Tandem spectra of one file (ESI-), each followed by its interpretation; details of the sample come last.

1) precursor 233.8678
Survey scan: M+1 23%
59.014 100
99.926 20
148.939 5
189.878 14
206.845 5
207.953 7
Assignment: Likely inorganic or metal-containing ion. (p = 0.80). Retention time: 0.9 min. Collision energy 40.

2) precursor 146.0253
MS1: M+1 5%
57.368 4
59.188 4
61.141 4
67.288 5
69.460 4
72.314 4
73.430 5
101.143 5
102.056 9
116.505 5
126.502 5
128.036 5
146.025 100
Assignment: Tentative composition C8H4NO2-. A better scan would help confirm this. Retention time: 1.1 min. Collision energy 40.

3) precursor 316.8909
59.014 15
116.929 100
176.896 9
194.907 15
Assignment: Likely inorganic or metal-containing ion. A better scan would help confirm this. (p = 0.78). Retention time: 1.1 min. Collision energy 40.

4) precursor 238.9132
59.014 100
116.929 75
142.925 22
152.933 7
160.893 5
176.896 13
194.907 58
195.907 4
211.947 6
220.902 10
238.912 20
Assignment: Likely inorganic or metal-containing ion. (p = 0.80) The spectrum may be mixed. Retention time: 1.1 min. Collision energy 40.

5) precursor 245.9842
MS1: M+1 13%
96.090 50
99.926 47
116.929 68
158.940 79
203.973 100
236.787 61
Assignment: Likely inorganic or metal-containing ion. (p = 0.65). Retention time: 1.0 min. Collision energy 40.

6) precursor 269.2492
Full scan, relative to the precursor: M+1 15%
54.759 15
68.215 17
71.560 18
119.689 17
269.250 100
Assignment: Tentative composition C17H33O2-. A better scan would help confirm this. Retention time: 1.0 min. Collision energy 40.

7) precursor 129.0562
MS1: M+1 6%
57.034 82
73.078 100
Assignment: Tentative composition C6H9O3-. A better scan would help confirm this. Retention time: 1.0 min. Collision energy 40.

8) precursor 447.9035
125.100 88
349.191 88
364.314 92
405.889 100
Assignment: Likely inorganic or metal-containing ion. A better scan would help confirm this. (p = 0.78). Retention time: 0.9 min. Collision energy 40.

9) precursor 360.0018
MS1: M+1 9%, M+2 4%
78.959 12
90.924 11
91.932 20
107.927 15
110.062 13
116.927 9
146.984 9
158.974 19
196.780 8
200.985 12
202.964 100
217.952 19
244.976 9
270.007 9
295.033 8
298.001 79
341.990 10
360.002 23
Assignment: Likely inorganic or metal-containing ion. (p = 0.80). Retention time: 1.1 min. Collision energy 40.

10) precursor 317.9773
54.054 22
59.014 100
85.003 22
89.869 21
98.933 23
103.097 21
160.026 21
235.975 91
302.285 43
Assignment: Probably not a sample metabolite as such: salt cluster ion, C6H11NO8PNaK-. (p = 0.82). Retention time: 0.9 min. Collision energy 40.

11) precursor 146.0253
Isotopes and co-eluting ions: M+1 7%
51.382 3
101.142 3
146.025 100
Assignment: Tentative composition C8H4NO2-. A better scan would help confirm this. Retention time: 0.9 min. Collision energy 40.

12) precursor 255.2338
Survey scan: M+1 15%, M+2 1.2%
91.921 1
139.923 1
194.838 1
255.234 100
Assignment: Tentative composition C16H31O2-. Retention time: 1.0 min. Collision energy 40.

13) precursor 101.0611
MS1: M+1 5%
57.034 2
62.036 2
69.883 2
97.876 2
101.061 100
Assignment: Ion C5H9O2-, likely [M-H]- of C5H10O2; structure open. Retention time: 0.9 min. Collision energy 40.

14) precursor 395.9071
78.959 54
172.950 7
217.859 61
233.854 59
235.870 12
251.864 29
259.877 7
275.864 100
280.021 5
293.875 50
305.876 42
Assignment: Likely inorganic or metal-containing ion. (p = 0.80). Retention time: 1.1 min. Collision energy 40.

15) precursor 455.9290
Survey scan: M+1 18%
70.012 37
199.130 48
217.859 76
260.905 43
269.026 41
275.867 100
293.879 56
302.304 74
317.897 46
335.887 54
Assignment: Likely inorganic or metal-containing ion. (p = 0.65). Retention time: 1.1 min. Collision energy 40.

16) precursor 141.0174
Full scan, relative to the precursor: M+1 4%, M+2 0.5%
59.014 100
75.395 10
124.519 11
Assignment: Probably not a sample metabolite as such: salt cluster ion, C4H6O4Na-. A better scan would help confirm this. (p = 0.95). Retention time: 0.9 min. Collision energy 40.

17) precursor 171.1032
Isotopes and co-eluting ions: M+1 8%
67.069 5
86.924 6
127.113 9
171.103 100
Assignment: Ion formula C9H15O3-; adduct and structure open. Retention time: 1.0 min. Collision energy 40.

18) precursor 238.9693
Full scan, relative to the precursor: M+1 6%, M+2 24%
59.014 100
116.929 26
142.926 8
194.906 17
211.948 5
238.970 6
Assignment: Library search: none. Candidate ion formulas, none certain: C6H7O6S2- (score 0.21, explains 30%). Retention time: 0.9 min. Collision energy 40.

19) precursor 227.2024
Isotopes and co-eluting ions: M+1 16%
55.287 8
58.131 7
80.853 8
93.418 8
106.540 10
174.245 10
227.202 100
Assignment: Tentative composition C14H27O2-. A better scan would help confirm this. Retention time: 1.0 min. Collision energy 40.

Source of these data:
Organism: Mus musculus
Instrument: Thermo Q Exactive HF hybrid Orbitrap
Strain: C57 (wild-type control for Shank3b)
Material: anterior cingulate cortex
Genotype: wild type
Run details: treatment: WT; sample source: Anterior Cingulate Cortex
Data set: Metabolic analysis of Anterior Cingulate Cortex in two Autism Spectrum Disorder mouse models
